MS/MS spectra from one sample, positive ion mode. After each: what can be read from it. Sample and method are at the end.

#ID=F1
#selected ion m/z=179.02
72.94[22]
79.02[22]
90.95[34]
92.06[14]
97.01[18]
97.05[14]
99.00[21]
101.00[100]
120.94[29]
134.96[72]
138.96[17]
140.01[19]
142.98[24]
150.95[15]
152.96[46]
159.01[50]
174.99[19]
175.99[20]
Best ion formula, uncertain: C4H12NaO2S2+. Another ion of the same compound would help confirm this. It comes off at 8.4 min.

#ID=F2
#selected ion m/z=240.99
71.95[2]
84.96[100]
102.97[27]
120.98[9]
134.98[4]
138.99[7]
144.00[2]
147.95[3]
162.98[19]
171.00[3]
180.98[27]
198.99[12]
Reads as inorganic or metal-containing ion. It comes off at 8.2 min.

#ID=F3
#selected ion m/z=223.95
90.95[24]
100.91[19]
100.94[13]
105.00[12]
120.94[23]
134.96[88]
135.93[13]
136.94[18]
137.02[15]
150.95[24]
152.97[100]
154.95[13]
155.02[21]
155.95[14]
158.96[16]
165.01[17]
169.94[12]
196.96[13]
Reads as inorganic or metal-containing ion. A better scan would help confirm this. It comes off at 8.3 min.

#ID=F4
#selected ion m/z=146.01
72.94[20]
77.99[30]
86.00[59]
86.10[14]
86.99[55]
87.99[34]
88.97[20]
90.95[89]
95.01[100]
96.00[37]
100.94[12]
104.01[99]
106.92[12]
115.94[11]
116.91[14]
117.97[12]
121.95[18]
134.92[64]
Reads as inorganic or metal-containing ion. A better scan would help confirm this. It comes off at 8.2 min.

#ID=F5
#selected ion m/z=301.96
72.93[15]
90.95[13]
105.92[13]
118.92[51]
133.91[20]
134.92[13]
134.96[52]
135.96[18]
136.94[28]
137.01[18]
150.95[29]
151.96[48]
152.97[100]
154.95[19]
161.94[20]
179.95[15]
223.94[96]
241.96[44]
Reads as inorganic or metal-containing ion. It comes off at 8.3 min.

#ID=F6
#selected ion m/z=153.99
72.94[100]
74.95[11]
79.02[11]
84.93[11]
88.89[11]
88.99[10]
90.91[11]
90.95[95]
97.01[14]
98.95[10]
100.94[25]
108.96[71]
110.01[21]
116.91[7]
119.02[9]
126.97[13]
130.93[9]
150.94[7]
Reads as inorganic or metal-containing ion. It comes off at 8.1 min.

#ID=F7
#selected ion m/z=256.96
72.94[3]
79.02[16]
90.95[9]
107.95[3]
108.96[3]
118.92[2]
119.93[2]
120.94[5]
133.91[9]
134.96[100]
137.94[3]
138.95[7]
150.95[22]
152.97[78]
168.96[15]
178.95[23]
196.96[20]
Reads as inorganic or metal-containing ion. It comes off at 8.2 min.

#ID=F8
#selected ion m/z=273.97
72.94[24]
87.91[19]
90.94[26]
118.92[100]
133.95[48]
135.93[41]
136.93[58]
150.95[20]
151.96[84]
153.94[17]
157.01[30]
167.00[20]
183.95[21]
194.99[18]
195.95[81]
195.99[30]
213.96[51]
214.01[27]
Reads as inorganic or metal-containing ion. It comes off at 8.1 min.

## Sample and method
Instrument: Maxis II HD Bruker q-TOF
Study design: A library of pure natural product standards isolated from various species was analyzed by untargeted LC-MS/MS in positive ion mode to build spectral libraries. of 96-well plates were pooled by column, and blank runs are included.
Run type: standard
Data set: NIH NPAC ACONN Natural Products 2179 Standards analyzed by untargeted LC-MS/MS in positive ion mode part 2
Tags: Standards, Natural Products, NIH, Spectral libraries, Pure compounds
